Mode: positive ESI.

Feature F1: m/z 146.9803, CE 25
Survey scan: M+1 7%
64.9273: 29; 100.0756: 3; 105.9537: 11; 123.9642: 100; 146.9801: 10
Likely magnesium adduct ion: MgC2H4N2O2Cl+. Retention 34.7 min.

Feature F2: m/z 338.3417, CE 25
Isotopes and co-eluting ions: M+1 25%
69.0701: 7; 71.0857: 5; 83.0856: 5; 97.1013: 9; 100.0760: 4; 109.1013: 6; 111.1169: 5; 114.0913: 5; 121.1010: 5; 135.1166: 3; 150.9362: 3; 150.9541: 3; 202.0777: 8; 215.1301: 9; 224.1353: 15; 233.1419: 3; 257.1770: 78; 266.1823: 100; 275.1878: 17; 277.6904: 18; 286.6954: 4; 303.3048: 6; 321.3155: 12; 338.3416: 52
Composition C22H44NO+; not identified further. A better scan would help confirm this. Much of the strong signal is not assigned to this ion. Retention 34.7 min.

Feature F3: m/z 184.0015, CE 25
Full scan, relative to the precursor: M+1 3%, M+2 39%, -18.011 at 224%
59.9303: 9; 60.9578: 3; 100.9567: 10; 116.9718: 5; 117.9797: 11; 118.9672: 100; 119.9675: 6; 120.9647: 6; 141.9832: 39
Likely inorganic or metal-containing ion. Retention 34.8 min.

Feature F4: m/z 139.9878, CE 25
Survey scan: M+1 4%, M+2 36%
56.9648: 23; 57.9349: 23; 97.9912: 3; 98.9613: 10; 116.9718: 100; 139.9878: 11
Likely inorganic or metal-containing ion. Retention 34.9 min.

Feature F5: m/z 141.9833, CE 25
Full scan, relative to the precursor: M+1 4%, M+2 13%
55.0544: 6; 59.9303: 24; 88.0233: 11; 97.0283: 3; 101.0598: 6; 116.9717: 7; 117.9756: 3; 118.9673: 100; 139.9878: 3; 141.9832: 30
No confident formula. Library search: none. Retention 34.9 min.

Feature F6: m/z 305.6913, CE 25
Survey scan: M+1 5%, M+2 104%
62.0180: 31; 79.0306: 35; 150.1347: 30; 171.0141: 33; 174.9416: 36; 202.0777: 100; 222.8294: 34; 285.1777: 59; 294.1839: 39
Likely multiply charged ion. This ion alone may not settle the call. Retention 34.9 min.

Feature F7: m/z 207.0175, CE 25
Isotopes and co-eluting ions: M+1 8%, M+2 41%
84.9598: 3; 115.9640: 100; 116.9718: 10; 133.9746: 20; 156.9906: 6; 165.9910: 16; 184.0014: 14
Likely inorganic or metal-containing ion. Retention 34.9 min.

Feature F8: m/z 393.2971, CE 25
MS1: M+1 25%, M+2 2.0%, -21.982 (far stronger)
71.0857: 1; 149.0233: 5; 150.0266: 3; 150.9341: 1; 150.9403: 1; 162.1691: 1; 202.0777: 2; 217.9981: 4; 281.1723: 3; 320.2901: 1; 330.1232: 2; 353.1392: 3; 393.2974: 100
Likely formula C22H42O4 ([M+Na]+, ion C22H42NaO4+). Retention 34.9 min.

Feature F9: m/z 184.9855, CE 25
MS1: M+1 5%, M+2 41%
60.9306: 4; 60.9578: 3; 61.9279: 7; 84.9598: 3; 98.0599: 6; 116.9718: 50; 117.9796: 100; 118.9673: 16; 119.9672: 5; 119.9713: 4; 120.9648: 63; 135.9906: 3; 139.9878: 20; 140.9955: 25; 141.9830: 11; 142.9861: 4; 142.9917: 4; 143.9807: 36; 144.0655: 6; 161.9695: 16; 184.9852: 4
Likely inorganic or metal-containing ion. Retention 34.9 min.

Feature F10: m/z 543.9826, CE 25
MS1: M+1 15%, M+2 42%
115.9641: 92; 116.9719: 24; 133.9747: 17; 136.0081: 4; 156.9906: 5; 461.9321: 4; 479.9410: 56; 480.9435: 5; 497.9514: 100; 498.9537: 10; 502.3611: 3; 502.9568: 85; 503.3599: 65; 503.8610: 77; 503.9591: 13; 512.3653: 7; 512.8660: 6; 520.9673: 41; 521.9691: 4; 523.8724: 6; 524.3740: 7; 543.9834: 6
Likely inorganic or metal-containing ion. A better scan would help confirm this. Retention 34.9 min.

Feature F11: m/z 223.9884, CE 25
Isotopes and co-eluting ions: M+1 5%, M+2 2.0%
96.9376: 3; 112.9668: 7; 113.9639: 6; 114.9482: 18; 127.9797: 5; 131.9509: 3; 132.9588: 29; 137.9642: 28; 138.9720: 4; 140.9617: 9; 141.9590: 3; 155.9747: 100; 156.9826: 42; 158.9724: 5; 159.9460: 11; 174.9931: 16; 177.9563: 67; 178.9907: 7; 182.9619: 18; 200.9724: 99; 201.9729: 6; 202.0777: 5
Likely inorganic or metal-containing ion. Retention 34.9 min.

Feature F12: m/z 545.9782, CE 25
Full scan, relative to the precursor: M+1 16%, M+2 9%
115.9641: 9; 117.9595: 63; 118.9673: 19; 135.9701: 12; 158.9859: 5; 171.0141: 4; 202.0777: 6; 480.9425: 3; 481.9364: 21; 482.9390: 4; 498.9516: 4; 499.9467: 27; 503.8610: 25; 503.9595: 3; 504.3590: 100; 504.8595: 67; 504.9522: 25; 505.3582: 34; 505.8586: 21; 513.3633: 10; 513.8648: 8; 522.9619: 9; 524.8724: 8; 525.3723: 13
Likely inorganic or metal-containing ion. Retention 34.9 min.

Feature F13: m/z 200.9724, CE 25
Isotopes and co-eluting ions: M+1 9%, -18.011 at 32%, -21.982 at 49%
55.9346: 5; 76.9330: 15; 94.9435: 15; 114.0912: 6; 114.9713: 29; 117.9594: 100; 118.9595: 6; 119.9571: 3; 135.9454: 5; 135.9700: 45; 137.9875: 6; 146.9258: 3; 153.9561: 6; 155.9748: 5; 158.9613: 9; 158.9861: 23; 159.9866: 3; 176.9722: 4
Likely inorganic or metal-containing ion. Retention 34.9 min.

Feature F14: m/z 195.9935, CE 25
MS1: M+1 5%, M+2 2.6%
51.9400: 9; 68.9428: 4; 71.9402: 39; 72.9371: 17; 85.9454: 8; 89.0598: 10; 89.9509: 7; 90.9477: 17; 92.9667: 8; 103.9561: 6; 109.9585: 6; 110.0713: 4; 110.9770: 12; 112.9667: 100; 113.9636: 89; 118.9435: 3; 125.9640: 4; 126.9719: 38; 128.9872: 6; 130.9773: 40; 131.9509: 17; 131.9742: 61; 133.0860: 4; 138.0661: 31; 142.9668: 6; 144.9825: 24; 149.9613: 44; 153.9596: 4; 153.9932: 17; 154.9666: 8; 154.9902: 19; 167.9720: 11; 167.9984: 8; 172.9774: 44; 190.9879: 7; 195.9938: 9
Likely inorganic or metal-containing ion. Retention 35.0 min.

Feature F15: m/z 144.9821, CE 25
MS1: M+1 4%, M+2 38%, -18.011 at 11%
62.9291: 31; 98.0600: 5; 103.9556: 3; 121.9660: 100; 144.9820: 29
Likely inorganic or metal-containing ion. Retention 35.0 min.

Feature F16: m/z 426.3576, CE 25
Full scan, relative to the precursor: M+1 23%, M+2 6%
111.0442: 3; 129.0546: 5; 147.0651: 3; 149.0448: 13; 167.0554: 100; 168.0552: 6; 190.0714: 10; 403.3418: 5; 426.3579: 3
Likely siloxane background ion. Retention 35.0 min.

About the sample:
Source: Homo sapiens
Mass spectrometer: Thermo Fisher Scientific Orbitrap Fusion
Clinical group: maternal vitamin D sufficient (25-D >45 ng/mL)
Extract: methanol
Material: breast milk
Sample metadata: chromatography: Reversed phase; Phenomenex Luna C18 (100 mm x 1 mm, 3-micron, 100 angstrom Pore); sample source: Maternal Breast Milk MS Ionization; vitamin d status: High
Data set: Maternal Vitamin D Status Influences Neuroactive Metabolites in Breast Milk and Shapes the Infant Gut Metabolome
